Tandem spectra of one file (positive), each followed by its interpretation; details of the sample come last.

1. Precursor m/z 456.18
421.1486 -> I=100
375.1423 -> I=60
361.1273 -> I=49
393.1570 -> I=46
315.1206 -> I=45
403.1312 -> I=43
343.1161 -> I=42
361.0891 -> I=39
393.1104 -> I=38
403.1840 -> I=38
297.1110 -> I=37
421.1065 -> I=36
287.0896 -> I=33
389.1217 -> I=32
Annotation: Not annotated. RT = 4.7 min

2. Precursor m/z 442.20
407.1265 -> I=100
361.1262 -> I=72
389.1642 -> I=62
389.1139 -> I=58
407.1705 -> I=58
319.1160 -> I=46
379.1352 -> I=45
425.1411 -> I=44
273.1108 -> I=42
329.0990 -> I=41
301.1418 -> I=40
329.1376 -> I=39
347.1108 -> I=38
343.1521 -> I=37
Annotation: Reads as metal adduct ion. RT = 4.7 min

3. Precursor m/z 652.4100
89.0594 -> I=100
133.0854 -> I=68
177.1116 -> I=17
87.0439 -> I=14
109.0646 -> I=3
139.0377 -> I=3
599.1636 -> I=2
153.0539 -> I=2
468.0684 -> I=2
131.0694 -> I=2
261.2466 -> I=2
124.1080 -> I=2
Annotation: Small ions: 133.0854 C6H13O3+, 89.0594 C4H9O2+, 87.0439 C4H7O2+. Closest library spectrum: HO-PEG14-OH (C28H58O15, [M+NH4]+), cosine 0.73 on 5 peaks; too weak to name it. RT = 4.7 min

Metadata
Source given for the study: environmental samples
Acquired on: Q Exactive
Setting: Amazon rain-forest soil
Material: soil dissolved organic matter
Extract: solid phase extraction (PPL), methanol
Method: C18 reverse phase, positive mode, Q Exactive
Title: Soil DOM
Repository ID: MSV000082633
